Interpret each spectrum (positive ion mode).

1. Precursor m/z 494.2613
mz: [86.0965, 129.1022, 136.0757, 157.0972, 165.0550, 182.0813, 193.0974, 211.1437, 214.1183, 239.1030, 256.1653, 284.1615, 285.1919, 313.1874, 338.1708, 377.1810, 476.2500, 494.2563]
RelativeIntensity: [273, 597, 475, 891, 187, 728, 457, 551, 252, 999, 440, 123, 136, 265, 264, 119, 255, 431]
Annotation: Neutral losses: H2O to 476.2500. Small ions: 157.0972 C7H13N2O2+, 136.0757 C8H10NO+, 129.1022 C6H13N2O+, 86.0965 C5H12N+. Often a marker: 136.0757 (tyrosine immonium), 86.0965 (leucine or isoleucine immonium); isomers are possible. Tentative formulas, best first: C23H36N5O7+ 0.47. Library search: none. Observed at 3.3 min.

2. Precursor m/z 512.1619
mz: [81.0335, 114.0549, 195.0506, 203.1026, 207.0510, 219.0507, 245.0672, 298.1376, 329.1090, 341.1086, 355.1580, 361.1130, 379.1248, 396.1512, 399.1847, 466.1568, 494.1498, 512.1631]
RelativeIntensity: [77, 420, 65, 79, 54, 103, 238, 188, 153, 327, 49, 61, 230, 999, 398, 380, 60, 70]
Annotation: Neutral losses: CH2O2 to 466.1568. Small ions: 114.0549 C5H8NO2+, 81.0335 C5H5O+. No confident formula. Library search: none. Observed at 3.3 min.

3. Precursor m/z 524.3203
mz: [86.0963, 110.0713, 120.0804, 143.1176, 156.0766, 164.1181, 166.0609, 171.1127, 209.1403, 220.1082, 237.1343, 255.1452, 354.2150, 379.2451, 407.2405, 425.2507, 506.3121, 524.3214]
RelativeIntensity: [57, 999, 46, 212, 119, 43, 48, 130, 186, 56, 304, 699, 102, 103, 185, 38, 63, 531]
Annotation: Small ions: 171.1127 C8H15N2O2+, 156.0766 C6H10N3O2+, 110.0713 C5H8N3+, 86.0963 C5H12N+. Often a marker: 110.0713 (histidine immonium); isomers are possible. No confident formula. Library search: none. Observed at 3.3 min.

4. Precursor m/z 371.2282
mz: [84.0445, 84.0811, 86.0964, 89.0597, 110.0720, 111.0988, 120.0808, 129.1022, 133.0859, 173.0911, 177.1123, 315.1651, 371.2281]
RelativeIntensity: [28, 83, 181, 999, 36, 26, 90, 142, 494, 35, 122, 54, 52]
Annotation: Small ions: 133.0859 C6H13O3+, 129.1022 C6H13N2O+, 120.0808 C8H10N+, 89.0597 C4H9O2+, 86.0964 C5H12N+, 84.0811 C5H10N+. Often a marker: 133.0859 (polyethylene glycol unit), 89.0597 (polyethylene glycol unit), 86.0964 (leucine or isoleucine immonium); isomers are possible. Tentative formulas, best first: C17H31N4O5+ 0.40. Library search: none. Observed at 3.4 min.

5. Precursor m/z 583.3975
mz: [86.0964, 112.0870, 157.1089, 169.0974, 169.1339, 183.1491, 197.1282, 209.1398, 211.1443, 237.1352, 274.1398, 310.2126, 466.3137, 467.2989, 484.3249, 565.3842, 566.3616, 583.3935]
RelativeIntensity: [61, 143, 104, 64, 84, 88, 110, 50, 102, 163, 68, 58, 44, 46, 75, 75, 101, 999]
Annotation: Small ions: 169.1339 C9H17N2O+, 169.0974 C8H13N2O2+, 112.0870 C5H10N3+, 86.0964 C5H12N+. Often a marker: 86.0964 (leucine or isoleucine immonium); isomers are possible. No confident formula. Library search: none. Observed at 3.4 min.

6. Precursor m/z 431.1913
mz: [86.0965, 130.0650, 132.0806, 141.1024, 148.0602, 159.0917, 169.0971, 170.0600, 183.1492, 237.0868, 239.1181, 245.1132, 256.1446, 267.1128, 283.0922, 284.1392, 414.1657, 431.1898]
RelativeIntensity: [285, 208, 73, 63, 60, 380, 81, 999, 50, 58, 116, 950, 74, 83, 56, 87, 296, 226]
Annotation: Tentatively NC(Cc1c[nH]c2ccccc12)C(=O)N1CCCC1C(=O)NC(CCC(=O)O)C(=O)O or a related isomer (C21H26N4O6, [M+H]+). Observed at 3.4 min.
Fragment ions: 86.0965: C5H12N+; 130.0650: C9H8N+; 132.0806: C9H10N+; 141.1024: C7H13N2O+; 148.0602: C5H10NO4+; 159.0917: C10H11N2+; 169.0971: C8H13N2O2+; 170.0600: C11H8NO+; 183.1492: C10H19N2O+; 237.0868: C11H13N2O4+; 239.1181: C15H15N2O+; 245.1132: C10H17N2O5+; 256.1446: C15H18N3O+; 267.1128: C16H15N2O2+; 283.0922: C12H15N2O6+; 284.1392: C16H18N3O2+; 414.1657: C21H24N3O6+ loss of NH3; 431.1898: precursor
Possible structures for C21H26N4O6 [M+H]+ (probability): NC(Cc1c[nH]c2ccccc12)C(=O)N1CCCC1C(=O)NC(CCC(=O)O)C(=O)O 0.57; not listed 0.43

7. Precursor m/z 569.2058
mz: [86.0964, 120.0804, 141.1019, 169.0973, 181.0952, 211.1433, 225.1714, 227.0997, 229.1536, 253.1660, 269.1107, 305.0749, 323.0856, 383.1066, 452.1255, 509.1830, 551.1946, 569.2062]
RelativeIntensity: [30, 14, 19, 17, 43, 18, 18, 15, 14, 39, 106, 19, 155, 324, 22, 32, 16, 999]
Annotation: Tentative composition C22H34N4NaO12+. Observed at 3.4 min.
Fragment ions: 86.0964: C5H12N+; 120.0804: C8H10N+; 141.1019: C7H13N2O+; 169.0973: C8H13N2O2+; 181.0952: C7H14N2NaO2+; 211.1433: C11H19N2O2+; 225.1714: C11H21N4O+; 253.1660: C12H21N4O2+; 269.1107: C10H18N2NaO5+; 305.0749: C12H14N2NaO6+; 323.0856: C12H16N2NaO7+; 383.1066: C14H20N2NaO9+; 551.1946: C22H32N4NaO11+ loss of H2O; 569.2062: precursor

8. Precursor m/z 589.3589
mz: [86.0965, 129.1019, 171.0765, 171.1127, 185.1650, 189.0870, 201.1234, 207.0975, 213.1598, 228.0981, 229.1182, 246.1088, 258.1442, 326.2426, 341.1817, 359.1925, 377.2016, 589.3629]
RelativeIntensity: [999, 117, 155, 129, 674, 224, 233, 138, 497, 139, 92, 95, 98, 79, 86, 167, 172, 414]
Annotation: Small ions: 171.1127 C8H15N2O2+, 171.0765 C7H11N2O3+, 86.0965 C5H12N+. Often a marker: 86.0965 (leucine or isoleucine immonium); isomers are possible. Tentative formulas, best first: C31H49N4O7+ 0.17. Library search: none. Observed at 3.4 min.

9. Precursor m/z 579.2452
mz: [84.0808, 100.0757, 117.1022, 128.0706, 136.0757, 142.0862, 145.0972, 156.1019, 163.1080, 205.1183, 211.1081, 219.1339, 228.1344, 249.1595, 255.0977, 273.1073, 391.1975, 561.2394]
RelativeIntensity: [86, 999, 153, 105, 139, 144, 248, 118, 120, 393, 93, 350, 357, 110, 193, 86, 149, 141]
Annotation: Small ions: 163.1080 C6H15N2O3+, 156.1019 C8H14NO2+, 145.0972 C6H13N2O2+, 142.0862 C7H12NO2+, 136.0757 C8H10NO+, 128.0706 C6H10NO2+, 117.1022 C5H13N2O+, 100.0757 C5H10NO+, 84.0808 C5H10N+. No confident formula. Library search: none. Observed at 3.4 min.

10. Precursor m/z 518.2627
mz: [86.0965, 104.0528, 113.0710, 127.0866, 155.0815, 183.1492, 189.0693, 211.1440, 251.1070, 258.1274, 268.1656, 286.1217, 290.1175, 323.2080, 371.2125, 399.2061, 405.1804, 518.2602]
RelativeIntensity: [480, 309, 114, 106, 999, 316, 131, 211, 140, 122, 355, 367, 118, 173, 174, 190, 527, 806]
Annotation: Small ions: 155.0815 C7H11N2O2+, 127.0866 C6H11N2O+, 113.0710 C5H9N2O+, 86.0965 C5H12N+. Often a marker: 86.0965 (leucine or isoleucine immonium); isomers are possible. No confident formula. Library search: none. Observed at 3.4 min.

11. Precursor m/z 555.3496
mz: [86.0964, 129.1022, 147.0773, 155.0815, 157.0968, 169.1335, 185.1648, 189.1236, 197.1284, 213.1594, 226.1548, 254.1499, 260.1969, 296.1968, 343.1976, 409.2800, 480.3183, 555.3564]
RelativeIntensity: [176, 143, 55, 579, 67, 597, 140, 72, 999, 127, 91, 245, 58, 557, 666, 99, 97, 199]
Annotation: Small ions: 169.1335 C9H17N2O+, 155.0815 C7H11N2O2+, 129.1022 C6H13N2O+, 86.0964 C5H12N+. Often a marker: 86.0964 (leucine or isoleucine immonium); isomers are possible. Tentative formulas, best first: C26H47N6O7+ 0.16. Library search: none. Observed at 3.5 min.

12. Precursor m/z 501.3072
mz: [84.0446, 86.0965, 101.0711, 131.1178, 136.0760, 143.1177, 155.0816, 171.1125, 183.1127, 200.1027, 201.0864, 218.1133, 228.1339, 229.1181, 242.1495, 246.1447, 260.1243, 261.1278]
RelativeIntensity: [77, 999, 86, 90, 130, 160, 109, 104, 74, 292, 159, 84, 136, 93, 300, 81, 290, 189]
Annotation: Small ions: 155.0816 C7H11N2O2+, 143.1177 C7H15N2O+, 136.0760 C8H10NO+, 131.1178 C6H15N2O+, 101.0711 C4H9N2O+, 86.0965 C5H12N+, 84.0446 C4H6NO+. Often a marker: 86.0965 (leucine or isoleucine immonium); isomers are possible. Tentative formulas, best first: C27H41N4O5+ 0.23. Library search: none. Observed at 3.5 min.

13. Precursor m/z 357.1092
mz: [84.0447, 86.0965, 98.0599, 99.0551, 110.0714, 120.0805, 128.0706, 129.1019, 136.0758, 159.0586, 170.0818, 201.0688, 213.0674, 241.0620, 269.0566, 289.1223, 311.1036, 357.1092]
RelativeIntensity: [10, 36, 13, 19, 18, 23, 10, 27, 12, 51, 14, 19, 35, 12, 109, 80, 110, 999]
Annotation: Neutral losses: CH2O2 to 311.1036. Small ions: 170.0818 C8H12NO3+, 136.0758 C8H10NO+, 128.0706 C6H10NO2+, 120.0805 C8H10N+, 110.0714 C5H8N3+, 99.0551 C4H7N2O+, 98.0599 C5H8NO+, 86.0965 C5H12N+, 84.0447 C4H6NO+. Often a marker: 120.0805 (phenylalanine immonium), 110.0714 (histidine immonium), 86.0965 (leucine or isoleucine immonium); isomers are possible. No confident formula. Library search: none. Observed at 3.5 min.

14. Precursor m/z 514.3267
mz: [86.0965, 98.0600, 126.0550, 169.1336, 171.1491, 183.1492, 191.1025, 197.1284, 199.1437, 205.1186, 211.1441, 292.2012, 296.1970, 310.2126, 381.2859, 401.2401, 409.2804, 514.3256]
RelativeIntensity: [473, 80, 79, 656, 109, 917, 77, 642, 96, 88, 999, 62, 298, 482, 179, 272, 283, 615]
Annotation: Small ions: 171.1491 C9H19N2O+, 169.1336 C9H17N2O+, 126.0550 C6H8NO2+, 98.0600 C5H8NO+, 86.0965 C5H12N+. Often a marker: 86.0965 (leucine or isoleucine immonium); isomers are possible. Tentative formulas, best first: C29H44N3O5+ 0.10. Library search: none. Observed at 3.5 min.

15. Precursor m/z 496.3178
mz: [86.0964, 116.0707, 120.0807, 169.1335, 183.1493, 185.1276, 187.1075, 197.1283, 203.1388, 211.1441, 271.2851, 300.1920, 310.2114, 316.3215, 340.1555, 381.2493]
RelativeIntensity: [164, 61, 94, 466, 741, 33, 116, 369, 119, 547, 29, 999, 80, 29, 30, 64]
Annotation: Small ions: 169.1335 C9H17N2O+, 120.0807 C8H10N+, 116.0707 C5H10NO2+, 86.0964 C5H12N+. Often a marker: 86.0964 (leucine or isoleucine immonium); isomers are possible. Tentative formulas, best first: C29H42N3O4+ 0.21. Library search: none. Observed at 3.5 min.

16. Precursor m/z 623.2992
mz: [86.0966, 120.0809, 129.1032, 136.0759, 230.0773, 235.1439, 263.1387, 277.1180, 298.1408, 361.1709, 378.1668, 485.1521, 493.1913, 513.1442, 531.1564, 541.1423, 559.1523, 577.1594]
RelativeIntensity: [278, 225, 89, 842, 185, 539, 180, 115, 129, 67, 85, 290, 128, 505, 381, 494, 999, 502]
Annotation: Small ions: 136.0759 C8H10NO+, 120.0809 C8H10N+, 86.0966 C5H12N+. Often a marker: 136.0759 (tyrosine immonium), 120.0809 (phenylalanine immonium), 86.0966 (leucine or isoleucine immonium); isomers are possible. No confident formula. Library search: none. Observed at 3.5 min.

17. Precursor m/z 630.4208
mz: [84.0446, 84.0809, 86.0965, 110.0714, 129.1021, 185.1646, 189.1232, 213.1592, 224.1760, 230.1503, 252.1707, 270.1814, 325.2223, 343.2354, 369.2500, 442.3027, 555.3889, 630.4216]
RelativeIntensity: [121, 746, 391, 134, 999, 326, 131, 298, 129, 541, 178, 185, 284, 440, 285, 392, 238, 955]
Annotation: Neutral losses: C2H5NO2 to 555.3889. Small ions: 129.1021 C6H13N2O+, 110.0714 C5H8N3+, 86.0965 C5H12N+, 84.0809 C5H10N+, 84.0446 C4H6NO+. Often a marker: 86.0965 (leucine or isoleucine immonium), 84.0809 (lysine or pipecolate immonium); isomers are possible. No confident formula. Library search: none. Observed at 3.6 min.

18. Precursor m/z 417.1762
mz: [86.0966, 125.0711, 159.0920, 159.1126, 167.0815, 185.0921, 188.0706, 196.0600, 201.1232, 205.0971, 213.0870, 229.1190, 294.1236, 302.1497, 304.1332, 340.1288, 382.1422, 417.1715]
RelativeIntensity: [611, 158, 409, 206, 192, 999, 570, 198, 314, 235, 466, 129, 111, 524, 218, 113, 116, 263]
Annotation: Small ions: 167.0815 C8H11N2O2+, 159.1126 C7H15N2O2+, 159.0920 C10H11N2+, 125.0711 C6H9N2O+, 86.0966 C5H12N+. Often a marker: 159.0920 (tryptophan immonium), 86.0966 (leucine or isoleucine immonium); isomers are possible. Tentative formulas, best first: C20H25N4O6+ 0.47. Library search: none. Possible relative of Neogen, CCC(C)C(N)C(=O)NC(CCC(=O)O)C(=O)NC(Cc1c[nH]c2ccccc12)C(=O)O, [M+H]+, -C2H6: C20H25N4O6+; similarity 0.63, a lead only. Observed at 3.6 min.

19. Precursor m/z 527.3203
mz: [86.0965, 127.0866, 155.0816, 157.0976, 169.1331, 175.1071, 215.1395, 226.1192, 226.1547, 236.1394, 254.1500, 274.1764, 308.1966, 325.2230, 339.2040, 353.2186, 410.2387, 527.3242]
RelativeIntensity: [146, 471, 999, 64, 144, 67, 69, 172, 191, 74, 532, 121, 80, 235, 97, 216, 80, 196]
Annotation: Small ions: 157.0976 C7H13N2O2+, 155.0816 C7H11N2O2+, 127.0866 C6H11N2O+, 86.0965 C5H12N+. No confident formula. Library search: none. Observed at 3.6 min.

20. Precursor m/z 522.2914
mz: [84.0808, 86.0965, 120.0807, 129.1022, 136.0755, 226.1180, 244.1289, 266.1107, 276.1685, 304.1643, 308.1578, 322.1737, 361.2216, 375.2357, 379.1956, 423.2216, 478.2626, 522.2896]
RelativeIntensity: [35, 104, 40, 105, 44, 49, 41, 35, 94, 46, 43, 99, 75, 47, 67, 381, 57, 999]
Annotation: Small ions: 136.0755 C8H10NO+, 129.1022 C6H13N2O+, 120.0807 C8H10N+, 86.0965 C5H12N+, 84.0808 C5H10N+. Often a marker: 86.0965 (leucine or isoleucine immonium); isomers are possible. No confident formula. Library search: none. Observed at 3.6 min.

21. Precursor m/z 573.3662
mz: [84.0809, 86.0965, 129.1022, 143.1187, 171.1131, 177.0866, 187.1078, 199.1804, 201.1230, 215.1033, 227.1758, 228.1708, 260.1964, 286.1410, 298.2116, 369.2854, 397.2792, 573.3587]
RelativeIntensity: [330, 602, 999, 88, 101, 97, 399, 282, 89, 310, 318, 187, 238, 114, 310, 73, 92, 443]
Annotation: Small ions: 171.1131 C8H15N2O2+, 129.1022 C6H13N2O+, 86.0965 C5H12N+, 84.0809 C5H10N+. Often a marker: 86.0965 (leucine or isoleucine immonium), 84.0809 (lysine or pipecolate immonium); isomers are possible. No confident formula. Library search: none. Observed at 3.6 min.

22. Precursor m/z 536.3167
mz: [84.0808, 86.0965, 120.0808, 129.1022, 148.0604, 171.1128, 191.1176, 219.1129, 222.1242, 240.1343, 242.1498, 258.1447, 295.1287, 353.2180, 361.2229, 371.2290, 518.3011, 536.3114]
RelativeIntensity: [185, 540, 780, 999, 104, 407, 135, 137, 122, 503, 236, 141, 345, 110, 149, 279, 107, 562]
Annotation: Small ions: 171.1128 C8H15N2O2+, 129.1022 C6H13N2O+, 120.0808 C8H10N+, 86.0965 C5H12N+, 84.0808 C5H10N+. Often a marker: 120.0808 (phenylalanine immonium), 86.0965 (leucine or isoleucine immonium), 84.0808 (lysine or pipecolate immonium); isomers are possible. No confident formula. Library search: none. Observed at 3.6 min.

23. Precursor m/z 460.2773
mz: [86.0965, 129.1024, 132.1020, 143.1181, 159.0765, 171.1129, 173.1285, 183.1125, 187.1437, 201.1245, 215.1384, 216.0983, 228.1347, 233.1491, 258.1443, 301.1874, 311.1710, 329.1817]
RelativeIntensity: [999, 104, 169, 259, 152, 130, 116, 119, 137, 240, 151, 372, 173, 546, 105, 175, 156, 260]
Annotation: Likely formula C20H37N5O7 ([M+H]+, ion C20H38N5O7+). Observed at 3.7 min.
Fragment ions: 86.0965: C5H12N+; 129.1024: C6H13N2O+; 132.1020: C6H14NO2+; 143.1181: C7H15N2O+; 159.0765: C6H11N2O3+; 171.1129: C8H15N2O2+; 173.1285: C8H17N2O2+; 183.1125: C9H15N2O2+; 187.1437: C9H19N2O2+; 215.1384: C10H19N2O3+; 216.0983: C8H14N3O4+; 228.1347: C10H18N3O3+; 233.1491: C10H21N2O4+; 258.1443: C11H20N3O4+; 301.1874: C13H25N4O4+; 311.1710: C14H23N4O4+; 329.1817: C14H25N4O5+

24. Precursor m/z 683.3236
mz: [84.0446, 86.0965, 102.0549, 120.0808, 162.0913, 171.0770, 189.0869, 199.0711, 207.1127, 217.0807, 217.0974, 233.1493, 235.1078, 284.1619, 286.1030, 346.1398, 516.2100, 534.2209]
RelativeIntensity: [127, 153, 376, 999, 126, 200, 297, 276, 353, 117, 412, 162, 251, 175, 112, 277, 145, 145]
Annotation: Small ions: 120.0808 C8H10N+, 102.0549 C4H8NO2+, 86.0965 C5H12N+, 84.0446 C4H6NO+. Often a marker: 120.0808 (phenylalanine immonium), 86.0965 (leucine or isoleucine immonium); isomers are possible. No confident formula. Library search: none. Observed at 3.7 min.

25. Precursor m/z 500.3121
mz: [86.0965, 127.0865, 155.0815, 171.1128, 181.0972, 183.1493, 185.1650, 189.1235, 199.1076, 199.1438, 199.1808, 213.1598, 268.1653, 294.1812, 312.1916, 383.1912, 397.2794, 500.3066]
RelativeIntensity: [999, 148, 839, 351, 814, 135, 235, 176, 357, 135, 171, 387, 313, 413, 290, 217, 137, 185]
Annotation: Small ions: 171.1128 C8H15N2O2+, 155.0815 C7H11N2O2+, 127.0865 C6H11N2O+, 86.0965 C5H12N+. Often a marker: 86.0965 (leucine or isoleucine immonium); isomers are possible. Tentative formulas, best first: C28H42N3O5+ 0.47. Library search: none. Observed at 3.7 min.

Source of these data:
Species: Escherichia coli
MS platform: Q Exactive
Preparation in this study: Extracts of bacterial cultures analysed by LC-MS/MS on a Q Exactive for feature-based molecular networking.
Strain: Nissle
Project: LC-MS viewer Example Data E. coli Nissel
MassIVE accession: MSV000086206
